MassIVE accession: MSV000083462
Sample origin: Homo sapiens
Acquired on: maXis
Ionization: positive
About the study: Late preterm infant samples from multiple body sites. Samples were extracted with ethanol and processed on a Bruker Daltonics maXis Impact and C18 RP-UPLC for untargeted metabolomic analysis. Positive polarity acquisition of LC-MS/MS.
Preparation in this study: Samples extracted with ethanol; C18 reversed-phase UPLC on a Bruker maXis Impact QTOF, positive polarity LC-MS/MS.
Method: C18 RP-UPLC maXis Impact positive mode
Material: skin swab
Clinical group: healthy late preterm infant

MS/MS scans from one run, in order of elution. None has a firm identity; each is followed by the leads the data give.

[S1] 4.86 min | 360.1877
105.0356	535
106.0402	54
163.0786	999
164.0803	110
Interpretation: Ion formula probably C20H27ClN3O+. This ion alone may not settle the call. Much of the strong signal is not assigned to this ion.

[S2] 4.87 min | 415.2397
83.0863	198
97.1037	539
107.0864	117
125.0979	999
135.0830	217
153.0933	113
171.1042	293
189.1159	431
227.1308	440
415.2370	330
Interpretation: Low-mass fragments fit 125.0979 C8H13O+, 107.0864 C8H11+, 83.0863 C6H11+.

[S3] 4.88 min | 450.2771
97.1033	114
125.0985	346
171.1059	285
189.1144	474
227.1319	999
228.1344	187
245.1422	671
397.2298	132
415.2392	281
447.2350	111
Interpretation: Losses from the precursor: H2O + NH3 to 415.2392. Low-mass fragments fit 97.1033 C7H13+.

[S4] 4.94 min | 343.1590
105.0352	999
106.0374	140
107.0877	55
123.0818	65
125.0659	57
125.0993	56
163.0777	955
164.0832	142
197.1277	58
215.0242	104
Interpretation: Ion formula probably C20H24ClN2O+. This scan alone may not settle the call. (p = 0.68).
Annotated peaks: 105.0352 C7H5O+ | 123.0818 C8H11O+ | 215.0242 C13H8ClO+ loss of C7H16N2

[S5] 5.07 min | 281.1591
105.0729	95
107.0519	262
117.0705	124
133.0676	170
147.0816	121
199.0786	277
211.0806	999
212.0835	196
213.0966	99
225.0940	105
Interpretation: Candidate ion formulas, none certain: C16H25O2S+ (87% of fragment height).

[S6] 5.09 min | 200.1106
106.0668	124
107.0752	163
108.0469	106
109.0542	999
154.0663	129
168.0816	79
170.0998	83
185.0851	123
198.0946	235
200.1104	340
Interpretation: Candidate ion formulas, none certain: C10H18NOS+ (70% of fragment height). Assuming C10H18NOS+: peaks explained: 170.0998 C9H16NS+, 108.0469 C3H10NOS+.

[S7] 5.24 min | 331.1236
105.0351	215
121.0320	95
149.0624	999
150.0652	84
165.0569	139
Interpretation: Candidate ion formulas, none certain: C16H19N4O2S+ (93% of fragment height). If right, neutral C16H18N4O2S, [M+H]+. Assuming C16H19N4O2S+: peaks explained: 149.0624 C6H13O2S+, 121.0320 C4H9O2S+.

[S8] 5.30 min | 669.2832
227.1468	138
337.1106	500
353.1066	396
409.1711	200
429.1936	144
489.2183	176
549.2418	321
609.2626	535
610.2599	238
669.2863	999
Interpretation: Losses from the precursor: C2H4O2 to 609.2626, C6H12O6 to 489.2183.

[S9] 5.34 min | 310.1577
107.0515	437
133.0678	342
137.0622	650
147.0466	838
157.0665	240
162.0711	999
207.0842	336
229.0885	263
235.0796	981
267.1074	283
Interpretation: Candidate ion formulas, none certain: C15H24N3O2S+ (95% of fragment height).

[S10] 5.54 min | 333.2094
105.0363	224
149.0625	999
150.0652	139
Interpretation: Ion formula probably C20H29O4+. This scan alone may not settle the call. Much of the strong signal is not assigned to this ion.

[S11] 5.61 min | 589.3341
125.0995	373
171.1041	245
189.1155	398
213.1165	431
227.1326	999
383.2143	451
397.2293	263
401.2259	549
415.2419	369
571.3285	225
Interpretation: Losses from the precursor: H2O to 571.3285.

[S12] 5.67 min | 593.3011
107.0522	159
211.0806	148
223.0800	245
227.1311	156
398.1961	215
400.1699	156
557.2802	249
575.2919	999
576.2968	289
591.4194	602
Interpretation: Losses from the precursor: H2O to 575.2919, 2 H2O to 557.2802.

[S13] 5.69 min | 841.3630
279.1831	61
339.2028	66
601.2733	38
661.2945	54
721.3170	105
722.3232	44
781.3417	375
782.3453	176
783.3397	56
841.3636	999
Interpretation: Losses from the precursor: C2H4O2 to 781.3417, C6H12O6 to 661.2945.

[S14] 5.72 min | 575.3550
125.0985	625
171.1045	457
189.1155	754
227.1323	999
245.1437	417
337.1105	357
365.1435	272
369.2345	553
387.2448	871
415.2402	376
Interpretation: Ion formula probably C28H51N2O10+. The call may need more than this one scan. (p = 0.55).
Annotated peaks: 337.1105 C13H21O10+ | 365.1435 C15H25O10+

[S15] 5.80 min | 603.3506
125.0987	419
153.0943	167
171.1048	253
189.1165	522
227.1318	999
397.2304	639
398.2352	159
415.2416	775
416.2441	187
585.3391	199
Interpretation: Losses from the precursor: H2O to 585.3391.

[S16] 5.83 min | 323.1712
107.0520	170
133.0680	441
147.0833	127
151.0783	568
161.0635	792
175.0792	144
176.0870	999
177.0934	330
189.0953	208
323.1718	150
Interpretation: Candidate ion formulas, none certain: C18H27O3S+ (100% of fragment height).

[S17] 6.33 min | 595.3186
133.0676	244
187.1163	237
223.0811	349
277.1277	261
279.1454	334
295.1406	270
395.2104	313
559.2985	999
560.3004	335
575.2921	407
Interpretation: Candidate ion formulas, none certain: C29H47N4O7S+ (96% of fragment height). Losses from the precursor: 2 H2O to 559.2985.

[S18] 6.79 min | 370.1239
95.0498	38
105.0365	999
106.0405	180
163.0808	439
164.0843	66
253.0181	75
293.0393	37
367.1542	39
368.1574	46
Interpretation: Candidate ion formulas, none certain: C16H21FN3O4S+ (89% of fragment height). If right, neutral C16H20FN3O4S, [M+H]+.

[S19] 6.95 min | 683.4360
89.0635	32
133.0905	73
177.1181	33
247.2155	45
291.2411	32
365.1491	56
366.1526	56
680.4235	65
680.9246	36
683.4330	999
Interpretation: Ion formula probably C35H64NaO11+. This scan alone may not settle the call.

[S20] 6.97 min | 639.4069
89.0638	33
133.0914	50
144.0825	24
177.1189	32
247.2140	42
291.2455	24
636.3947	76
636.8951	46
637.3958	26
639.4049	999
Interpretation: Ion formula probably C33H60NaO10+. This scan alone may not settle the call.

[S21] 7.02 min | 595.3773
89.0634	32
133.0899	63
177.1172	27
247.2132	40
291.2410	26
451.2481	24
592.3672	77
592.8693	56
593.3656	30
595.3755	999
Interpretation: Ion formula probably C31H56NaO9+. This scan alone may not settle the call.

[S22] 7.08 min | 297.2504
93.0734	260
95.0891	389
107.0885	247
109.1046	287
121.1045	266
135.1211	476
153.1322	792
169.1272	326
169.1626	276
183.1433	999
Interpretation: Unknown.

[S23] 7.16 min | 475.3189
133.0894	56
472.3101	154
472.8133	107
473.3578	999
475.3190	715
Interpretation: Ion formula probably C27H43N2O5+. The call may need more than this one scan. Much of the strong signal is not assigned to this ion.

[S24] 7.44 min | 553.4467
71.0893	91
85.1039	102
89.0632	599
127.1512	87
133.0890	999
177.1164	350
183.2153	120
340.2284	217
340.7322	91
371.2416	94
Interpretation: Ion formula probably C28H61N2O8+. This ion alone may not settle the call. (p = 0.66).
Annotated peaks: 371.2416 C15H35N2O8+ loss of C13H26

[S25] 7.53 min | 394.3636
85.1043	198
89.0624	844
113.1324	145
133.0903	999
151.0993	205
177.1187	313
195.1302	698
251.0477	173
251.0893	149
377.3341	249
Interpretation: Losses from the precursor: NH3 to 377.3341. Low-mass fragments fit 113.1324 C8H17+.

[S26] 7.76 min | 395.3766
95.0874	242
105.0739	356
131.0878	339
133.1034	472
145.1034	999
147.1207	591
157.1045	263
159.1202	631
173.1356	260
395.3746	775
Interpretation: Low-mass fragments fit 95.0874 C7H11+.

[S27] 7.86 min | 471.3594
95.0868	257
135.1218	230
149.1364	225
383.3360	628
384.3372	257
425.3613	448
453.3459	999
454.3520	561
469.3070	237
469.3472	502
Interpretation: Ion formula probably C29H47N2O3+. This scan alone may not settle the call. (p = 0.87).
Annotated peaks: 95.0868 C7H11+ | 383.3360 C27H43O+ loss of C2H4N2O2 | 453.3459 C29H45N2O2+ loss of H2O

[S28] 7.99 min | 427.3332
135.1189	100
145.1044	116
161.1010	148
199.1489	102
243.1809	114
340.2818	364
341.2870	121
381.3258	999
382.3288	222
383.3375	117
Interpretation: Losses from the precursor: CH2O2 to 381.3258. Low-mass fragments fit 135.1189 C10H15+.

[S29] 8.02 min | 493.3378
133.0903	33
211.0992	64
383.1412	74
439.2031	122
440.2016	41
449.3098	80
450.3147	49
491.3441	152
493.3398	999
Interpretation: Ion formula probably C29H46N2NaO3+. This ion alone may not settle the call.

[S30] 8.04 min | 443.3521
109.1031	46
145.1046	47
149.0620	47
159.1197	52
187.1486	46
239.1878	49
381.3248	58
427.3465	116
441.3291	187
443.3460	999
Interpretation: Low-mass fragments fit 109.1031 C8H13+.

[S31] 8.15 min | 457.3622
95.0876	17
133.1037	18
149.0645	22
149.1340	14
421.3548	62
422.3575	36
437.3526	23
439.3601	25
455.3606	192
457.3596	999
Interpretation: Losses from the precursor: HF to 437.3526. Low-mass fragments fit 149.1340 C11H17+, 95.0876 C7H11+.

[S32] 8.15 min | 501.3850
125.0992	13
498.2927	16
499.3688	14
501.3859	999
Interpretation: Ion formula probably C32H51O4+. What was isolated is the M+2 isotope of that ion.

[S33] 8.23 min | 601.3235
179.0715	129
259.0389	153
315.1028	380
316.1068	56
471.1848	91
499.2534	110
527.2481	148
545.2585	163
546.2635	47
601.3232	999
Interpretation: Candidate ion formulas, none certain: C30H49O12+ (100% of fragment height). Losses from the precursor: C4H8 to 545.2585.

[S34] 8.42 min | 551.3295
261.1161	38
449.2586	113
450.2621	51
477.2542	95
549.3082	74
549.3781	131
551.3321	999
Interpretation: Ion C33H44FN2O4+, likely [M+H]+ of C33H43FN2O4; structure open. This scan alone may not settle the call. (p = 0.71).
Candidates for C33H43FN2O4 [M+H]+, with the chance of each: Cc1nc2c(cc(C3CCC(C)(C)CC3)n2C)c(-c2cc(F)c3c(c2C)CCCO3)c1C(OC(C)(C)C)C(=O)O (27%) | other (73%)
Annotated peaks: 477.2542 C29H34FN2O3+ loss of C4H10O | 551.3321 precursor
